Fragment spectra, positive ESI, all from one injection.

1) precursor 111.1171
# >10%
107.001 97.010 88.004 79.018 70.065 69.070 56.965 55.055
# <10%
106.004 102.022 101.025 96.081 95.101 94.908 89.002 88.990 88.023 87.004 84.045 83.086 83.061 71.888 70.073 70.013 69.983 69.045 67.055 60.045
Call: Mass differences fit C3H6 to 69.070, C4H8 to 55.055. Low-mass fragments fit 83.086 C6H11+, 69.070 C5H9+, 67.055 C5H7+, 55.055 C4H7+. Formula: undetermined. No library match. Retention 2.3 min.

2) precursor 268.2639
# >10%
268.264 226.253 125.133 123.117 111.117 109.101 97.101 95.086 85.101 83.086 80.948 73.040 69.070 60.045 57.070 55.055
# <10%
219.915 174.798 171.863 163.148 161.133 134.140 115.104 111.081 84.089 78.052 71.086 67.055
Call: The ion is C17H34NO+. This scan alone may not settle the call. (p = 0.98). Retention 4.5 min.
Structure candidates for C17H33NO [M+H]+, most likely first: N-[(E)-pentadec-2-enyl]acetamide, CCCCCCCCCCCCC=CCNC(C)=O: 0.11 | other: 0.89
Peak formulas, by exact mass: m/z 55.055 C4H7+ | m/z 57.070 C4H9+ | m/z 60.045 C2H6NO+ | m/z 67.055 C5H7+ | m/z 69.070 C5H9+ | m/z 71.086 C5H11+ | m/z 83.086 C6H11+ | m/z 85.101 C6H13+ | m/z 95.086 C7H11+ | m/z 97.101 C7H13+ | m/z 109.101 C8H13+ | m/z 111.081 C7H11O+ | m/z 111.117 C8H15+ | m/z 123.117 C9H15+ | m/z 125.133 C9H17+ | m/z 226.253 C15H32N+ (loss of C2H2O) | m/z 268.264 C17H34NO+ precursor

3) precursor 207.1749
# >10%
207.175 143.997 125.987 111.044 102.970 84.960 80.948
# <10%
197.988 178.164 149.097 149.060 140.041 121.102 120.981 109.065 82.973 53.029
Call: The ion is C14H23O+. This scan alone may not settle the call. Some main peaks are unassigned, so the spectrum may be mixed. Retention 3.3 min.

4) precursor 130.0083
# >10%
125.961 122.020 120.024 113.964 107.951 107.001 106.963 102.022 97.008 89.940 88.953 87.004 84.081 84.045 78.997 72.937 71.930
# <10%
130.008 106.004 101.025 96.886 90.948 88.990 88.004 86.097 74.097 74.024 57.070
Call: Formula: undetermined. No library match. Retention 1.5 min.

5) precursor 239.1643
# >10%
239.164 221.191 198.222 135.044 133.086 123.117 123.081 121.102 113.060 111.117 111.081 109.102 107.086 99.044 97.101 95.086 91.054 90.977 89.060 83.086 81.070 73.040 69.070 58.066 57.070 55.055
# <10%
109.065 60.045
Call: The ion is C14H23O3+. (p = 0.91). Retention 4.5 min.
Peak formulas, by exact mass: m/z 55.055 C4H7+ | m/z 57.070 C4H9+ | m/z 69.070 C5H9+ | m/z 81.070 C6H9+ | m/z 83.086 C6H11+ | m/z 91.054 C7H7+ | m/z 95.086 C7H11+ | m/z 97.101 C7H13+ | m/z 99.044 C5H7O2+ | m/z 107.086 C8H11+ | m/z 109.065 C7H9O+ | m/z 109.102 C8H13+ | m/z 111.081 C7H11O+ | m/z 111.117 C8H15+ | m/z 113.060 C6H9O2+ | m/z 121.102 C9H13+ | m/z 123.081 C8H11O+ | m/z 123.117 C9H15+ | m/z 239.164 C14H23O3+ precursor

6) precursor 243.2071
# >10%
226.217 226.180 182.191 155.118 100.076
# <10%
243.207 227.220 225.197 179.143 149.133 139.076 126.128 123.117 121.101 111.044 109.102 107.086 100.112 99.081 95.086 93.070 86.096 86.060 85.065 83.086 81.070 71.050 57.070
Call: Ion formula probably C13H27N2O2+. Some main peaks are unassigned, so the spectrum may be mixed. Retention 3.8 min.

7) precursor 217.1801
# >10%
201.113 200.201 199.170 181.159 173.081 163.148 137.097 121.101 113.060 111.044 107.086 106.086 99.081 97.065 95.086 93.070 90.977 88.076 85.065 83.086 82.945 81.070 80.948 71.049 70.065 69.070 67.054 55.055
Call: Mass differences fit H2O to 199.170, 2 H2O to 181.159, 3 H2O to 163.148. Low-mass fragments fit 99.081 C6H11O+, 85.065 C5H9O+, 83.086 C6H11+, 71.049 C4H7O+, 69.070 C5H9+, 55.055 C4H7+. Formula: undetermined. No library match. Retention 2.8 min.

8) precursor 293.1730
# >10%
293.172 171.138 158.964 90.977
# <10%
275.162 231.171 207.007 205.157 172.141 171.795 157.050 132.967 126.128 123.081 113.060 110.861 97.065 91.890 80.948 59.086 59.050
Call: Ion C15H26NaO4+, likely [M+Na]+ of C15H26O4; structure open. Another ion of the same compound would help confirm this. (p = 0.80). Retention 3.9 min.
Peak formulas, by exact mass: m/z 59.050 C3H7O+ | m/z 123.081 C8H11O+ | m/z 157.050 C7H9O4+ | m/z 171.138 C10H19O2+ | m/z 205.157 C12H22NaO+ (loss of C3H4O3) | m/z 293.172 C15H26NaO4+ precursor

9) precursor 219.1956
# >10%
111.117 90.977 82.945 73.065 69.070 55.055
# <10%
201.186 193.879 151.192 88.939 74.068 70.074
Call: Ion C12H27O3+, likely [M+H]+ of C12H26O3; structure open. (p = 0.98). Retention 3.4 min.
Structure candidates for C12H26O3 [M+H]+, most likely first: 8-(4-hydroxybutoxy)octan-1-ol, OCCCCCCCCOCCCCO: 0.11 | other: 0.89
Peak formulas, by exact mass: m/z 55.055 C4H7+ | m/z 69.070 C5H9+ | m/z 73.065 C4H9O+ | m/z 111.117 C8H15+ | m/z 201.186 C12H25O2+ (loss of H2O)

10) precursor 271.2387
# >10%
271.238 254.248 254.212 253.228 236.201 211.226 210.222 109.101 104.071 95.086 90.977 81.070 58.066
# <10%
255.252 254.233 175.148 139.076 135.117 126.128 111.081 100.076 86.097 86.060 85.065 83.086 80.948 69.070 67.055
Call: Ion C15H31N2O2+, likely [M+H]+ of C15H30N2O2; structure open. (p = 0.74). Retention 4.4 min.
Structure candidates for C15H30N2O2 [M+H]+, most likely first: CC(C)(C)CC(CN)CC1CN(C(=O)O)C(C)(C)C1: 0.12 | other: 0.88
Peak formulas, by exact mass: m/z 58.066 C3H8N+ | m/z 67.055 C5H7+ | m/z 69.070 C5H9+ | m/z 81.070 C6H9+ | m/z 83.086 C6H11+ | m/z 85.065 C5H9O+ | m/z 86.060 C4H8NO+ | m/z 86.097 C5H12N+ | m/z 95.086 C7H11+ | m/z 100.076 C5H10NO+ | m/z 104.071 C4H10NO2+ | m/z 109.101 C8H13+ | m/z 111.081 C7H11O+ | m/z 126.128 C8H16N+ | m/z 135.117 C10H15+ | m/z 139.076 C8H11O2+ | m/z 175.148 C13H19+ (loss of C2H12N2O2) | m/z 210.222 C14H28N+ (loss of CH3NO2) | m/z 236.201 C15H26NO+ (loss of H2O + NH3) | m/z 253.228 C15H29N2O+ (loss of H2O) | m/z 254.212 C15H28NO2+ (loss of NH3) | m/z 271.238 C15H31N2O2+ precursor

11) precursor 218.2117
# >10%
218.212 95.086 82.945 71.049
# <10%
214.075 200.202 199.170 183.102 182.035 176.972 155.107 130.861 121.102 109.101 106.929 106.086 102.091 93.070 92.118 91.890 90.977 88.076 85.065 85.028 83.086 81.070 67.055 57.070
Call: The ion is C12H28NO2+. (p = 0.99). Retention 2.8 min.
Peak formulas, by exact mass: m/z 57.070 C4H9+ | m/z 67.055 C5H7+ | m/z 71.049 C4H7O+ | m/z 81.070 C6H9+ | m/z 83.086 C6H11+ | m/z 85.065 C5H9O+ | m/z 93.070 C7H9+ | m/z 95.086 C7H11+ | m/z 109.101 C8H13+ | m/z 200.202 C12H26NO+ (loss of H2O) | m/z 218.212 C12H28NO2+ precursor

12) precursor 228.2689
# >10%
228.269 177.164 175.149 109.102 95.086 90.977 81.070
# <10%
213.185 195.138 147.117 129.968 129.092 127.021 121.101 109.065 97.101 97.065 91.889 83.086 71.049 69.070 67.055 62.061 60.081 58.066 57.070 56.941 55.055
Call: The ion is C15H34N+. Retention 4.5 min.

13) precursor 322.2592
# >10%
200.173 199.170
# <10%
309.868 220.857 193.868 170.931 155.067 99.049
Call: Ion C16H36NO5+, likely [M+NH4]+ of C16H32O5; structure open. Some main peaks are unassigned, so the spectrum may be mixed. Retention 4.8 min.

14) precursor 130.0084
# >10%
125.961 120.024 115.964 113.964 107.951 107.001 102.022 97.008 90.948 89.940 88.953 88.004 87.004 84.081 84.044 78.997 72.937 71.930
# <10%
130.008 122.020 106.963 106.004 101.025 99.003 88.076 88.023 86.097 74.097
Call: Formula: undetermined. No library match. Retention 0.3 min.

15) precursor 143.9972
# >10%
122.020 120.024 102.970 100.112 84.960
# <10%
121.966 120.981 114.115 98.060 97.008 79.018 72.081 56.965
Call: Likely inorganic or metal-containing ion. This scan alone may not settle the call. (p = 0.78). Retention 2.2 min.

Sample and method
Sample: blank injection
